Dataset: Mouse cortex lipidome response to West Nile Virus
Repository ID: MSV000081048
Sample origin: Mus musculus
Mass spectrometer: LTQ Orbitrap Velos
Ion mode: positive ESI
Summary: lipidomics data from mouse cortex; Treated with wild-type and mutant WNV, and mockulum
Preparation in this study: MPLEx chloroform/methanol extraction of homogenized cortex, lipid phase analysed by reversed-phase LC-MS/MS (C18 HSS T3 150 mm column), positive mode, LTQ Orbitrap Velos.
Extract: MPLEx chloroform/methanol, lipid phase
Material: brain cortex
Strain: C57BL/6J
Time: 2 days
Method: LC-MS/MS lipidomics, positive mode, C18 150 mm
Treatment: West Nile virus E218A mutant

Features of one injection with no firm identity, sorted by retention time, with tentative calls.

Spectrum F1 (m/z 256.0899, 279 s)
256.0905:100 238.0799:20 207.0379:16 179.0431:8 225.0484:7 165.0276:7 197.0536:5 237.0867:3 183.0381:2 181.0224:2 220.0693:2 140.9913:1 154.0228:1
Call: Mass differences fit H2O to 238.0799, CH5N to 225.0484, 2 H2O to 220.0693, C3H9NO2 to 165.0276. No confident formula. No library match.

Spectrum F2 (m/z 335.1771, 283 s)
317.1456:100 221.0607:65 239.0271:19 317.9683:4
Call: Ion formula C18H27N2O2S+; adduct and structure open. This scan alone may not settle the call.

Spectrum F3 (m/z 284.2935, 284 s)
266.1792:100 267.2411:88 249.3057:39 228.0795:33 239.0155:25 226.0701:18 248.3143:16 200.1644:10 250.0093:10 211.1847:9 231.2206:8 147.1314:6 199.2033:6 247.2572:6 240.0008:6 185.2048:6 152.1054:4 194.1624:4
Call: Best ion formula, uncertain: C18H38NO+.

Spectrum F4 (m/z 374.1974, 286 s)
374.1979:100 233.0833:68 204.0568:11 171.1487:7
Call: Peaks explained: 233.0833 C13H14ClN2+, 204.0568 C12H11ClN+. C21H29ClN3O+; most likely C21H28ClN3O as [M+H]+. No structure assigned. Estimated probability 0.84.

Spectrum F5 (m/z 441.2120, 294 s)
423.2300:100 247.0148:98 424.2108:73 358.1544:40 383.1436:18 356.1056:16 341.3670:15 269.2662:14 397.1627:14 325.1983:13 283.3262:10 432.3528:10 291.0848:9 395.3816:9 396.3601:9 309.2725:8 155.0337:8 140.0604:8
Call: Best ion formula, uncertain: C23H29N4O5+. This scan alone may not settle the call.

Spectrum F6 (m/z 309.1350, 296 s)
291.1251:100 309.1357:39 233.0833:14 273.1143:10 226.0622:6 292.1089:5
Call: Mass differences fit H2O to 291.1251. Fragments: 292.1089 C16H19ClNO2+, 291.1251 C16H20ClN2O+, 273.1143 C16H18ClN2+, 233.0833 C13H14ClN2+, 226.0622 C11H13ClNO2+. C16H22ClN2O2+; most likely C16H21ClN2O2 as [M+H]+. No structure assigned. Estimated probability 0.90.

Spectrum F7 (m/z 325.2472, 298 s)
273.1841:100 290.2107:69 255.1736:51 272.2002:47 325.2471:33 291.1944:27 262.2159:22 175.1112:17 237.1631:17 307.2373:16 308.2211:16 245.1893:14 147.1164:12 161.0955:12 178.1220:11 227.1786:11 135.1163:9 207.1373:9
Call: Mass differences fit NH3 to 308.2211, H2O to 307.2373, H2O + NH3 to 290.2107. Ranked ion formulas (unconfirmed): C18H33N2O3+ 0.84. The first would be C18H32N2O3 as [M+H]+. Under C18H33N2O3+: peaks explained: 290.2107 C18H28NO2+, 272.2002 C18H26NO+. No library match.

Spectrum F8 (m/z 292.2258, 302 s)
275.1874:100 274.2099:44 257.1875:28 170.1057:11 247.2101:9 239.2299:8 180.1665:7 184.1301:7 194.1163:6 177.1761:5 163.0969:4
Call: Best ion formula, uncertain: C18H30NO2+.

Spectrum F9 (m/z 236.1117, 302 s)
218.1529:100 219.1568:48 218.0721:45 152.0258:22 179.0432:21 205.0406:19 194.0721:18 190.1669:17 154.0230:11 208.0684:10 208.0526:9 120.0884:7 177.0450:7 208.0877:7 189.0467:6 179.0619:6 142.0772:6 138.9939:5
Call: Best ion formula, uncertain: C9H18NO6+. This scan alone may not settle the call.

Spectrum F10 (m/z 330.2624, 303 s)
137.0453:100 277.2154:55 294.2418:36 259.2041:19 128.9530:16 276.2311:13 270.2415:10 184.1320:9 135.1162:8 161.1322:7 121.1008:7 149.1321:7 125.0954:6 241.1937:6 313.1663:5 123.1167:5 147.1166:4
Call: Mass differences fit 2 H2O to 294.2418, 3 H2O to 276.2311, C2H4O2 to 270.2415. Fragments: 294.2418 C18H32NO2+, 277.2154 C18H29O2+, 259.2041 C18H27O+. Ion formula C18H36NO4+; adduct and structure open. Estimated probability 1.00.

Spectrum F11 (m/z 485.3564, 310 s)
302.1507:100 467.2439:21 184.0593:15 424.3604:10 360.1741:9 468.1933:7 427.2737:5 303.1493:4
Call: Ion formula C26H49N2O6+; adduct and structure open. This scan alone may not settle the call. Some main peaks are unassigned, so the spectrum may be mixed.

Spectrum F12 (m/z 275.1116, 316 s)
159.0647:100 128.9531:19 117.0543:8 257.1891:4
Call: Best ion formula, uncertain: C12H19O7+. This scan alone may not settle the call. Estimated probability 0.68.
Ranked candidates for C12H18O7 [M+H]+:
2,3-diacetyloxypropyl 4-oxopentanoate, CC(=O)CCC(=O)OCC(COC(C)=O)OC(C)=O: 16%
CC(=O)CCC(=O)OC(COC(C)=O)COC(C)=O (in silico): 6%
not listed: 78%

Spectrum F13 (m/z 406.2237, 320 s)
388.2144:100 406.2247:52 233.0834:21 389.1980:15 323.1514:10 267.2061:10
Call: Mass differences fit NH3 to 389.1980, H2O to 388.2144. Fragment formulas: 389.1980 C22H30ClN2O2+, 388.2144 C22H31ClN3O+, 323.1514 C17H24ClN2O2+, 233.0834 C13H14ClN2+. C22H33ClN3O2+; most likely C22H32ClN3O2 as [M+H]+. No structure assigned. Estimated probability 0.82.

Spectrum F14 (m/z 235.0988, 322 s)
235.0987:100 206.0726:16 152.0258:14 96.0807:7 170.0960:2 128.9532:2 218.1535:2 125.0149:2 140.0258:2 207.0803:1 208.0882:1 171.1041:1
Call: Ranked ion formulas (unconfirmed): C13H16ClN2+ 0.67. The first would be C13H15ClN2 as [M+H]+. Under C13H16ClN2+: main product ions: 206.0726 C12H13ClN+, 152.0258 C8H7ClN+. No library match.

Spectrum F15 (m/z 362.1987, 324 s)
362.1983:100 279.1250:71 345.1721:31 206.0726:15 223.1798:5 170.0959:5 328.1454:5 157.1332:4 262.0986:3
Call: Mass differences fit NH3 to 345.1721. By mass alone: 170.0959 C12H12N+, 157.1332 C8H17N2O+. Ranked ion formulas (unconfirmed): C20H29ClN3O+ 0.27. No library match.

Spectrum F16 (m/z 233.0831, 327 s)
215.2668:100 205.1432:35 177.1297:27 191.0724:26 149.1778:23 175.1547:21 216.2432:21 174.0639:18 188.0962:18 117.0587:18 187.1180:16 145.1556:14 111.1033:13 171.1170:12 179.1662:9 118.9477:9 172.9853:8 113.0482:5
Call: Mass differences fit C2H2O to 191.0724. No confident formula. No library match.

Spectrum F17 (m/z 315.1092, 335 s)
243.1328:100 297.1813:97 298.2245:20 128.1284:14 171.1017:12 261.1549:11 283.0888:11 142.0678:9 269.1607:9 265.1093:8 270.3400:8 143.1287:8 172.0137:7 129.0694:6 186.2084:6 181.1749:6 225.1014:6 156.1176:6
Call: By mass alone: 171.1017 C9H15O3+, 129.0694 C10H9+. No confident formula. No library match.

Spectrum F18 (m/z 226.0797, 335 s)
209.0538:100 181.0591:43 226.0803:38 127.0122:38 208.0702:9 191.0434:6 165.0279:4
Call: Mass differences fit NH3 to 209.0538, CH3NO to 181.0591. No confident formula. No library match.

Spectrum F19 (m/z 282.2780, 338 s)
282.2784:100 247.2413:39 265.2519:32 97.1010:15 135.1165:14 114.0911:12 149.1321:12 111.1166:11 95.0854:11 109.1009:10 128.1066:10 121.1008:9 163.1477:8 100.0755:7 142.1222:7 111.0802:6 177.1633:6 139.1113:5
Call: Mass differences fit NH3 to 265.2519, H2O + NH3 to 247.2413. Fragment formulas: 265.2519 C18H33O+, 247.2413 C18H31+. Tentatively the lipid FA 18:1 amide (C18H35NO, [M+H]+). Estimated probability 0.53.

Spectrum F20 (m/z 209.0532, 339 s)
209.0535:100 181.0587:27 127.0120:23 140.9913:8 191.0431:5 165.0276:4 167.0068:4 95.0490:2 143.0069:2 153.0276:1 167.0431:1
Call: Mass differences fit H2O to 191.0431, CO to 181.0587, C3H6 to 167.0068, C5H8 to 140.9913. Best ion formula, uncertain: C12H12ClO+. The selected precursor is its M+2 isotope peak.

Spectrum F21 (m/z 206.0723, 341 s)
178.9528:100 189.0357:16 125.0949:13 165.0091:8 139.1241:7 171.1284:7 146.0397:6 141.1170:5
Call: Ion formula C12H13ClN+; adduct and structure open. This scan alone may not settle the call. Some main peaks are unassigned, so the spectrum may be mixed.

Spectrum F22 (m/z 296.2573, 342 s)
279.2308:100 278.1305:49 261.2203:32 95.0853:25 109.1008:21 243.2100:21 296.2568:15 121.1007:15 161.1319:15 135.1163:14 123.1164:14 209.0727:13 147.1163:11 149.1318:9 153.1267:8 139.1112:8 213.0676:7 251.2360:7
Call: Mass differences fit NH3 to 279.2308, H2O + NH3 to 261.2203. Fragment formulas: 279.2308 C18H31O2+, 261.2203 C18H29O+, 95.0853 C7H11+. Tentatively the lipid FA 18:3 (C18H30O2, [M+NH4]+). Estimated probability 0.59.

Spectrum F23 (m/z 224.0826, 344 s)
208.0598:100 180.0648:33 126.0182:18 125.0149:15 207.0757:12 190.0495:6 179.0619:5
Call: Peaks explained: 179.0619 C11H12Cl+, 125.0149 C7H6Cl+. Best ion formula, uncertain: C12H15ClNO+. Some main peaks are unassigned, so the spectrum may be mixed.

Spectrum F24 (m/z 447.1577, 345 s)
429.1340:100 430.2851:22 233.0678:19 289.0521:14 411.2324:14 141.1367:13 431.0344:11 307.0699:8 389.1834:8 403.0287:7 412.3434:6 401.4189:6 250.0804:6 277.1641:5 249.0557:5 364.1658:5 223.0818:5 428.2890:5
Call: Best ion formula, uncertain: C24H29Cl2N2O2+. This ion alone may not settle the call.

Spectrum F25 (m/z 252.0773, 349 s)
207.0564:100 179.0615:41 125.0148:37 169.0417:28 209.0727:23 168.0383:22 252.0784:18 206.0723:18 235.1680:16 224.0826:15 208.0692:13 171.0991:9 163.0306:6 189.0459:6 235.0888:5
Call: Mass differences fit CO to 224.0826, HNCO to 209.0727, CH3NO to 207.0564, CH2O2 to 206.0723. Peaks explained: 207.0564 C12H12ClO+, 179.0615 C11H12Cl+, 169.0417 C9H10ClO+, 125.0148 C7H6Cl+. C13H15ClNO2+; most likely C13H14ClNO2 as [M+H]+. No structure assigned. Class: Benzene and substituted derivatives. Estimated probability 0.85.
Ranked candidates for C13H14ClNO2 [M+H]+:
N-[(1S)-1-(2-chlorophenyl)-2-oxocyclohexyl]formamide, O=CNC1(c2ccccc2Cl)CCCCC1=O (in silico): 20%
not listed: 80%
